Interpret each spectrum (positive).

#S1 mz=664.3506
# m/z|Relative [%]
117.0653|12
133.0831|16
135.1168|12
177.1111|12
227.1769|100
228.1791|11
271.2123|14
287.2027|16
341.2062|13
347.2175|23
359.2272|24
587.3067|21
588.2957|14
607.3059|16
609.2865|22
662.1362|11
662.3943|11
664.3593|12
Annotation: Tentative composition C31H54NO14+. Another ion of the same compound would help confirm this. Much of the strong signal is not assigned to this ion. Retention time: 5.7 min.

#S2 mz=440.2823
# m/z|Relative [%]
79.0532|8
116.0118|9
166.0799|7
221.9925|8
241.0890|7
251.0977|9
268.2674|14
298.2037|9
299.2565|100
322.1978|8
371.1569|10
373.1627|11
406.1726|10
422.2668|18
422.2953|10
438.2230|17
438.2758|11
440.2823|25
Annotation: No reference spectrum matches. No confident formula. By mass alone: 79.0532 C6H7+. Retention time: 5.5 min.

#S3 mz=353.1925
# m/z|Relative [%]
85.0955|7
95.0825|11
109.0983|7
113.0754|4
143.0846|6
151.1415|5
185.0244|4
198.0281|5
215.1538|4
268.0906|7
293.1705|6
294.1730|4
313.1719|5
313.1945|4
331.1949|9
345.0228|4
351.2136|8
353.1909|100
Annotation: Tentative composition C17H30NaO6+. A better scan would help confirm this. Retention time: 5.6 min.

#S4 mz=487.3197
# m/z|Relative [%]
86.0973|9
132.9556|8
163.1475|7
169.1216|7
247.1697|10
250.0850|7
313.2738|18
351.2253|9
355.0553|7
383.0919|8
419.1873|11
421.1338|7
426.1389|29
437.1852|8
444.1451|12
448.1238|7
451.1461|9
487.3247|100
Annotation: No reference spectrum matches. No confident formula. By mass alone: 163.1475 C12H19+, 86.0973 C5H12N+. Possible markers: 86.0973 (leucine or isoleucine immonium). Retention time: 5.3 min.

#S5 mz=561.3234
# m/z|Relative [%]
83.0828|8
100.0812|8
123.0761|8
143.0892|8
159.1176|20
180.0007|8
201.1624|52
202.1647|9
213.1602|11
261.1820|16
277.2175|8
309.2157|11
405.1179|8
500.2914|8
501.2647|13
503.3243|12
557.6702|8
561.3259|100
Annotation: Tentative composition C26H50NaO11+. A better scan would help confirm this. Retention time: 5.6 min.

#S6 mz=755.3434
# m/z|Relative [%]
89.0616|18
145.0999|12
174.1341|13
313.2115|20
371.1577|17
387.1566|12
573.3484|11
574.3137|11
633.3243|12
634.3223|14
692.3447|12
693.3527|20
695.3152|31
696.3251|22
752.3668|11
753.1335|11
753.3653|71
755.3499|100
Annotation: Tentative composition C35H56NaO16+. Another ion of the same compound would help confirm this. Retention time: 5.8 min.

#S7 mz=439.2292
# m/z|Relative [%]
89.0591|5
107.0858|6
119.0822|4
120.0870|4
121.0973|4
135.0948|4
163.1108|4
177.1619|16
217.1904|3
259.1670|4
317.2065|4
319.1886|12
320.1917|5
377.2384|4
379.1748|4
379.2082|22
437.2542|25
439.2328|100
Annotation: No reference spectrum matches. No confident formula. Neutral losses: C2H4O2 to 379.2082, C6H12O6 to 259.1670. By mass alone: 107.0858 C8H11+, 89.0591 C4H9O2+. Possible markers: 89.0591 (polyethylene glycol unit). Retention time: 5.7 min.

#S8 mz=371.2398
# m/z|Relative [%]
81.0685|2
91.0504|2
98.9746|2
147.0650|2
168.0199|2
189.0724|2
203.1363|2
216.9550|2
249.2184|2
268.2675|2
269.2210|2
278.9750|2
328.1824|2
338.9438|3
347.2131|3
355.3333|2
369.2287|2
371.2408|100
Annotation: Tentative composition C18H36NaO6+. A better scan would help confirm this. Retention time: 5.6 min.

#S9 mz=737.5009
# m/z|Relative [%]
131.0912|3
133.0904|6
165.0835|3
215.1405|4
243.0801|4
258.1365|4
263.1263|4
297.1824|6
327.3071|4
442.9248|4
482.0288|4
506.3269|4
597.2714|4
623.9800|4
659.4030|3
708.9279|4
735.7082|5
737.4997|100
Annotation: Ion formula C36H74NaO13+; adduct and structure open. Another ion of the same compound would help confirm this. Retention time: 5.5 min.

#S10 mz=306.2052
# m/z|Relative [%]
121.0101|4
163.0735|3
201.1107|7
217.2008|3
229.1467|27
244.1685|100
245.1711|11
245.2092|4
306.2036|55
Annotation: C18H28NO3+; most likely C18H27NO3 as [M+H]+. No structure assigned. A better scan would help confirm this. (p = 0.86). Retention time: 5.6 min.
Annotated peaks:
  m/z 229.1467 C15H19NO+•
  m/z 244.1685 C16H22NO+
  m/z 306.2036 precursor
Possible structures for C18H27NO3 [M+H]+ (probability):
  0.38 Droxypropine, CCC(=O)C1(c2ccccc2)CCN(CCOCCO)CC1
  0.62 not listed

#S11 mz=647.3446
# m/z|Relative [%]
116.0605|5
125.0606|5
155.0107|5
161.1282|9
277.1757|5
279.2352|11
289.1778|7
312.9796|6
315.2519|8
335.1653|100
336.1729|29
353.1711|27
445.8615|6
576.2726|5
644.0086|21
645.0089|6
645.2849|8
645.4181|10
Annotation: Tentative composition C35H51O11+. A better scan would help confirm this. (p = 0.71). Retention time: 5.4 min.
Annotated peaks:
  m/z 289.1778 C18H25O3+
  m/z 315.2519 C18H35O4+
  m/z 335.1653 C22H23O3+
  m/z 336.1729 C22H24O3+•

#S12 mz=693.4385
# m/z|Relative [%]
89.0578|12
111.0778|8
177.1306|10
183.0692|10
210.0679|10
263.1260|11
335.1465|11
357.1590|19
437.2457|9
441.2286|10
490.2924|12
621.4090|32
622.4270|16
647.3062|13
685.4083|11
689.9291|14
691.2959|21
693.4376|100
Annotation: Tentative composition C33H66NaO13+. Another ion of the same compound would help confirm this. Retention time: 5.3 min.

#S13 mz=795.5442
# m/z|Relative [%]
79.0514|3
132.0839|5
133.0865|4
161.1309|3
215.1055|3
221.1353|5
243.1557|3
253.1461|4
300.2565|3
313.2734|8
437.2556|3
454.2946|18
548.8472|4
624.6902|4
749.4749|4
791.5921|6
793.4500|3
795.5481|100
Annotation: Tentative composition C39H80NaO14+. Another ion of the same compound would help confirm this. Retention time: 5.8 min.

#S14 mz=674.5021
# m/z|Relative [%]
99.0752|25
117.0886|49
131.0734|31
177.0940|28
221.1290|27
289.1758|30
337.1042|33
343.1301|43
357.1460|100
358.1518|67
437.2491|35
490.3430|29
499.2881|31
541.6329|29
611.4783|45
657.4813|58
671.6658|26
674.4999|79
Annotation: Tentative composition C33H72NO12+. A better scan would help confirm this. Much of the strong signal is not assigned to this ion. Retention time: 5.3 min.

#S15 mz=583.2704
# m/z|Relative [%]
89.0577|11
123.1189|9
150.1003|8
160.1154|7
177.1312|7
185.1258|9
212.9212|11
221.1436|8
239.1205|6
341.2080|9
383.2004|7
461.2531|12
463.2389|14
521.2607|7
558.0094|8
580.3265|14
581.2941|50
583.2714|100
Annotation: Tentative composition C27H44NaO12+. A better scan would help confirm this. Retention time: 5.5 min.

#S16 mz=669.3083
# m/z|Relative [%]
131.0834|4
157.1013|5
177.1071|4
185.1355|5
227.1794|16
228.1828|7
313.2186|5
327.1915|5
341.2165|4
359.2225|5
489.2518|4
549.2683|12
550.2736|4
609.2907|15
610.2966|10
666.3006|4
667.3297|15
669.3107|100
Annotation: Tentative composition C31H50NaO14+. (p = 0.71). Retention time: 5.8 min.
Annotated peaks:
  m/z 157.1013 C12H13+
  m/z 227.1794 C17H23+
  m/z 327.1915 C19H28NaO3+
  m/z 341.2165 C15H33O8+
  m/z 359.2225 C22H31O4+
  m/z 489.2518 C20H41O13+
  m/z 669.3107 precursor

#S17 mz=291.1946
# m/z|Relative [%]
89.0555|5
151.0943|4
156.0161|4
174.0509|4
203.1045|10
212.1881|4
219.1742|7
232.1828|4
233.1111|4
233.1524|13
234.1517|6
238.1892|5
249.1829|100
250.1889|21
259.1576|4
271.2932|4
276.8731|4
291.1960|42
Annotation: Ion formula C18H27O3+; adduct and structure open. A better scan would help confirm this. (p = 0.98). Retention time: 5.6 min.
Annotated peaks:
  m/z 219.1742 C15H23O+
  m/z 233.1524 C15H21O2+
  m/z 249.1829 C16H25O2+
  m/z 291.1960 precursor
Possible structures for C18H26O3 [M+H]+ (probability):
  0.23 Octinoxate, CCCCC(CC)COC(=O)C=Cc1ccc(OC)cc1
  0.03 COc1cc(C)c(OC(C)=O)c2c1C(C)CCC2C(C)C
  0.74 not listed

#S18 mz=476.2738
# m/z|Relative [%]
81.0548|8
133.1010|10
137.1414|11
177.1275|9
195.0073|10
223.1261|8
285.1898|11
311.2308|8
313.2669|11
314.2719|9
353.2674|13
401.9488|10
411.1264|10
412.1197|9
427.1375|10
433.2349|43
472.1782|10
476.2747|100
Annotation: Tentative composition C21H44NNaO7P+. Retention time: 5.8 min.

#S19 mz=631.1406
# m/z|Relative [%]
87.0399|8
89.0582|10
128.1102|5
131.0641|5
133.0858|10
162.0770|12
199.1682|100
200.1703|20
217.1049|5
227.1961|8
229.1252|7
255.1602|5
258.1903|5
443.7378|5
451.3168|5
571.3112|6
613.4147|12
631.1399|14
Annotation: Ion formula C31H28NaO13+; adduct and structure open. Another ion of the same compound would help confirm this. Retention time: 5.6 min.

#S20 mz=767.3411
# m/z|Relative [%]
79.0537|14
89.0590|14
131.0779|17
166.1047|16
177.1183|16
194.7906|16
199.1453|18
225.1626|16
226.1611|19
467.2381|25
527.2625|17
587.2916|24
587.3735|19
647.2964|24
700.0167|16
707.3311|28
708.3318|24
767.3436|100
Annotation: Tentative composition C36H56NaO16+. A better scan would help confirm this. Retention time: 5.8 min.

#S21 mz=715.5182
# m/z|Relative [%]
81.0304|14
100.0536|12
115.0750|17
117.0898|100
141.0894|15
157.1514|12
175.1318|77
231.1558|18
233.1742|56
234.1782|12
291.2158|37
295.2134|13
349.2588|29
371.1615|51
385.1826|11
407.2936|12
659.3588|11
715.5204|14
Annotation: Likely PPG (12), CC(O)COC(C)COC(C)COC(C)COC(C)COC(C)COC(C)COC(C)COC(C)COC(C)COC(C)COC(C)CO (C36H74O13, [M+H]+). Class: Organooxygen compounds. (p = 0.83). Retention time: 5.6 min.
Annotated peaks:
  m/z 115.0750 C6H11O2+
  m/z 117.0898 C6H13O2+
  m/z 175.1318 C9H19O3+
  m/z 233.1742 C12H25O4+
  m/z 291.2158 C15H31O5+
  m/z 349.2588 C18H37O6+
  m/z 385.1826 C19H29O8+
  m/z 715.5204 precursor
Possible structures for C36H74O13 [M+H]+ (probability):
  0.83 PPG (12), CC(O)COC(C)COC(C)COC(C)COC(C)COC(C)COC(C)COC(C)COC(C)COC(C)COC(C)COC(C)CO
  0.17 not listed

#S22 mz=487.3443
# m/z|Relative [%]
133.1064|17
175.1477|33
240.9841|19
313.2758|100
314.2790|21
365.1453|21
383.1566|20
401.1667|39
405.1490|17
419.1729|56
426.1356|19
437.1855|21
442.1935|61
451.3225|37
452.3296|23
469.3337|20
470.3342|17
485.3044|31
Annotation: Tentative composition C30H47O5+. A better scan would help confirm this. Much of the strong signal is not assigned to this ion. Retention time: 5.5 min.

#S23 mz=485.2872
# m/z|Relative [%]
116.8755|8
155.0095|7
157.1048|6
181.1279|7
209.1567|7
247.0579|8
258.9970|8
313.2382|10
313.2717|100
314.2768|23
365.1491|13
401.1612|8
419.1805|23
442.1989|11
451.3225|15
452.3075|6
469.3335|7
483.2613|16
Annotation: Probably LPG 16:0, C22H45O9P, as [M+H]+. (p = 0.75). Retention time: 5.5 min.
Annotated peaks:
  m/z 155.0095 C3H8O5P+
  m/z 247.0579 C6H16O8P+
  m/z 313.2382 C18H33O4+
  m/z 313.2717 C19H37O3+

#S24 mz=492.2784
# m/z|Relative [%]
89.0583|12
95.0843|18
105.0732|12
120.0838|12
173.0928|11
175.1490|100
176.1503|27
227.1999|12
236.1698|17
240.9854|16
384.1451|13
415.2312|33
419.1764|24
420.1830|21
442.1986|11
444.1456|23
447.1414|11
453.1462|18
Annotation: Tentative composition C23H42NO10+. A better scan would help confirm this. Retention time: 5.4 min.

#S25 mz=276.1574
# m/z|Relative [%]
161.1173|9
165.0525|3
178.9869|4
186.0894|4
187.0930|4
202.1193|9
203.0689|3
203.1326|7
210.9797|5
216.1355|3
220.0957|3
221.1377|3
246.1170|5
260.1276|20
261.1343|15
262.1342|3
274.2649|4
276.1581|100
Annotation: Tentative composition C16H22NO3+. A better scan would help confirm this. Retention time: 5.7 min.

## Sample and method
Organism or sample type: Homo sapiens
Mass spectrometer: maXis
Study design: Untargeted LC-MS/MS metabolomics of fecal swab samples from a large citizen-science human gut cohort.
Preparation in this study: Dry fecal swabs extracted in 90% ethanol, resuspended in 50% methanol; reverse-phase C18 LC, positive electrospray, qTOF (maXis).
Material: feces
Clinical group: unhealthy (not otherwise specified)
Extract: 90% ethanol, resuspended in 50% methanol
Study: AmericanGut3K dataset
Keywords: Fecal
